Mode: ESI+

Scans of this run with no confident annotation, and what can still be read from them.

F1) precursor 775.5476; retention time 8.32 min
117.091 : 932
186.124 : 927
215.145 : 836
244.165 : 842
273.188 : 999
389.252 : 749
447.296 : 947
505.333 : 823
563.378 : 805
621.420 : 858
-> Small ions: 117.091 C6H13O2+. No formula scored well. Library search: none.

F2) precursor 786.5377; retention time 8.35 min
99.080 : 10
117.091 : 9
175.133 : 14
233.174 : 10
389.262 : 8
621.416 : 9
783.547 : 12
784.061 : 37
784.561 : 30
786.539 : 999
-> Ion formula probably C44H78NNaO7P+. Another ion of the same compound would help confirm this.

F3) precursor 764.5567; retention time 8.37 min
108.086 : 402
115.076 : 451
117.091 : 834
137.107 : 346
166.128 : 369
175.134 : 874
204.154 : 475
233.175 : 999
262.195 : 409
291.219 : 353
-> Ion formula probably C44H79NO7P+. This scan alone may not settle the call.

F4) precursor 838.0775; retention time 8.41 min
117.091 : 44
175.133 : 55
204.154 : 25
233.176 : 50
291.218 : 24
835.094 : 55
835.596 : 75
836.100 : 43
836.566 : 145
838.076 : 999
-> Small ions: 117.091 C6H13O2+. No formula scored well. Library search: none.

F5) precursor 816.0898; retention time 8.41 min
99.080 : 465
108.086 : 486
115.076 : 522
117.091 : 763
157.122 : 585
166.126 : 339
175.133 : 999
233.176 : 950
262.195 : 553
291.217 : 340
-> Small ions: 157.122 C9H17O2+, 117.091 C6H13O2+, 115.076 C6H11O2+, 99.080 C6H11O+. No formula scored well. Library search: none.

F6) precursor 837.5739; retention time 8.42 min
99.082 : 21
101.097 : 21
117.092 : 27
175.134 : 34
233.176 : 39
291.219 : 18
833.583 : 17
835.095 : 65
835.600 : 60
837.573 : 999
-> Small ions: 101.097 C6H13O+. No formula scored well. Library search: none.

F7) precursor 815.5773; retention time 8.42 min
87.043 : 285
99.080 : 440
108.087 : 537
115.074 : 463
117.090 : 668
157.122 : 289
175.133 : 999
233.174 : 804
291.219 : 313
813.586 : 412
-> Small ions: 157.122 C9H17O2+, 99.080 C6H11O+. No formula scored well. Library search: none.

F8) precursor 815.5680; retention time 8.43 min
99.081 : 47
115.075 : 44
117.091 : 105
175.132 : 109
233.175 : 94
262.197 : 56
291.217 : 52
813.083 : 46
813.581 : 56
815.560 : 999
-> Small ions: 117.091 C6H13O2+. No formula scored well. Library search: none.

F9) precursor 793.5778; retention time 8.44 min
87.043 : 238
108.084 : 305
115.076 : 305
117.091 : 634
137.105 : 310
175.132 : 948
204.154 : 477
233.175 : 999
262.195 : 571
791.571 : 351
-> Small ions: 117.091 C6H13O2+, 87.043 C4H7O2+. No formula scored well. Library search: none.

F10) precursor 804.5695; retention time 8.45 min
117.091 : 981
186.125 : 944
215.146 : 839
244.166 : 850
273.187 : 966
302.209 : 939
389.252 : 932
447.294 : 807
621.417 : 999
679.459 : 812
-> Small ions: 117.091 C6H13O2+. No formula scored well. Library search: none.

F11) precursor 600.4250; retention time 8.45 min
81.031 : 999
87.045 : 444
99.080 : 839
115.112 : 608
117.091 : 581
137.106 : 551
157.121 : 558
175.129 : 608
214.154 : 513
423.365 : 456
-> Small ions: 137.106 C8H13N2+, 117.091 C6H13O2+, 115.112 C7H15O+, 99.080 C6H11O+. No formula scored well. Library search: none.

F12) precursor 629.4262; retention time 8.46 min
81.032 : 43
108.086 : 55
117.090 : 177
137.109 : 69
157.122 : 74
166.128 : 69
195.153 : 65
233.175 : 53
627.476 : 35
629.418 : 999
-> Small ions: 157.122 C9H17O2+. No formula scored well. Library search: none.

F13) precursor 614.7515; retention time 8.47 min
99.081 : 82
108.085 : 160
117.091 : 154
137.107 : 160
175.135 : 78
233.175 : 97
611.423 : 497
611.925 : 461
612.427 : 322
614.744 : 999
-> Small ions: 137.107 C8H13N2+, 117.091 C6H13O2+. No formula scored well. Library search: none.

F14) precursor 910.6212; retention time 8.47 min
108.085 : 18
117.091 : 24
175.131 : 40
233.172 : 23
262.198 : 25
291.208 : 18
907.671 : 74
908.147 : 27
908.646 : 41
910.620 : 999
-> Small ions: 117.091 C6H13O2+. No formula scored well. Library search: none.

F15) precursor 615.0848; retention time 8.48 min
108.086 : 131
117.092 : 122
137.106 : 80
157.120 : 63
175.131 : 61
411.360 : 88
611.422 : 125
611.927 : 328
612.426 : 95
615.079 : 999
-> Small ions: 137.106 C8H13N2+. No formula scored well. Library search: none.

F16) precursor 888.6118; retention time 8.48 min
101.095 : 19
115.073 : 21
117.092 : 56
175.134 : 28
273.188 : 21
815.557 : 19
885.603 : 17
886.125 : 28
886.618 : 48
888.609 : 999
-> No formula scored well. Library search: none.

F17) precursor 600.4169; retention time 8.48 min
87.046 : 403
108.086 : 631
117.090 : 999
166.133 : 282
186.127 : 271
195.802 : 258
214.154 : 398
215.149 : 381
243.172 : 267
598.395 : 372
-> No formula scored well. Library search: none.

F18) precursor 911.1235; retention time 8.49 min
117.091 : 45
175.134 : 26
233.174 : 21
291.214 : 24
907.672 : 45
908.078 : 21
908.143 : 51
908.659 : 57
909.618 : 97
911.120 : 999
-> Small ions: 117.091 C6H13O2+. No formula scored well. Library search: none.

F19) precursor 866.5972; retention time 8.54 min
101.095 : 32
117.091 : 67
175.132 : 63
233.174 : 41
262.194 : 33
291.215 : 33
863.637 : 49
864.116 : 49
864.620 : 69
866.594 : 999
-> No formula scored well. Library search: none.

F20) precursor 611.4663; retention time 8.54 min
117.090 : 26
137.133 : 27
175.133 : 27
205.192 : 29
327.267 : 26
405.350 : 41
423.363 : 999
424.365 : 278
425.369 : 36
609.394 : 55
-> Likely formula C39H62O5 ([M+H]+, ion C39H63O5+). Confidence 0.86.
Peak assignments: 405.350 C30H45+ | 423.363 C30H47O+ (C9H16O4 lost)

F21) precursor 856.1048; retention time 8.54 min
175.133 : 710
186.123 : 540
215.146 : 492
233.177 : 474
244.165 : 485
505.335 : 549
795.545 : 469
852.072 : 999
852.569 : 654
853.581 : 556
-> No formula scored well. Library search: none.

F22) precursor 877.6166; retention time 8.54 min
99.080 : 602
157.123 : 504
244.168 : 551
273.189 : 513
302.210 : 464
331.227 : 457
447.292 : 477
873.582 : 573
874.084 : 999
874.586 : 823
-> No formula scored well. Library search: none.

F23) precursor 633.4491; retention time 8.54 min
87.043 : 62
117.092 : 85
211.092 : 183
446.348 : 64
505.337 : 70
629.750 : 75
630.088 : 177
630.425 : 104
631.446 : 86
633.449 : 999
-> Ion formula probably C39H62NaO5+. Another ion of the same compound would help confirm this.

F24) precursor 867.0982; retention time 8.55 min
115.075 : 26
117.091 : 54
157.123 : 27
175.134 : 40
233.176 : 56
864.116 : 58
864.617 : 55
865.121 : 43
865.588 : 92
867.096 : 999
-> No formula scored well. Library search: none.

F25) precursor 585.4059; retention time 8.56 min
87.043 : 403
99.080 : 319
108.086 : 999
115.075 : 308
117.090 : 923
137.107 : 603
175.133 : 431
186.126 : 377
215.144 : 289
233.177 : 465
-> Small ions: 137.107 C8H13N2+, 99.080 C6H11O+. No formula scored well. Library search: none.

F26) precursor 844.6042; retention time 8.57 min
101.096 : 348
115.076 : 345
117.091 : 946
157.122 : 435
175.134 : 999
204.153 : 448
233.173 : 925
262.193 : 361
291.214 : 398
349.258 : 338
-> Small ions: 157.122 C9H17O2+, 101.096 C6H13O+. No formula scored well. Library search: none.

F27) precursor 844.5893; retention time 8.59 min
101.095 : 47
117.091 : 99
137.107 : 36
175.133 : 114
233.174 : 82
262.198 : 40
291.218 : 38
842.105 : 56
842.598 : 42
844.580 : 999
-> Small ions: 137.107 C8H13N2+, 117.091 C6H13O2+. No formula scored well. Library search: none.

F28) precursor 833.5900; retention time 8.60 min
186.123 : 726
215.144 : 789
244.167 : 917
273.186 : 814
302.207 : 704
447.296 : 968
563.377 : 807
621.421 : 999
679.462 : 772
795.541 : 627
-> No formula scored well. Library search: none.

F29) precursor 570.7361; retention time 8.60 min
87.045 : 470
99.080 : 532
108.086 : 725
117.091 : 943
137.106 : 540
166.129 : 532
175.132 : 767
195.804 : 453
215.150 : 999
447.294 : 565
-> Small ions: 117.091 C6H13O2+, 99.080 C6H11O+. No formula scored well. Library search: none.

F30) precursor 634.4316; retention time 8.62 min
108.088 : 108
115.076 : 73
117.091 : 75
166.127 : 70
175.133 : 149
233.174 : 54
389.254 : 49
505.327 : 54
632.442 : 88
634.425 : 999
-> Small ions: 117.091 C6H13O2+, 115.076 C6H11O2+. No formula scored well. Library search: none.
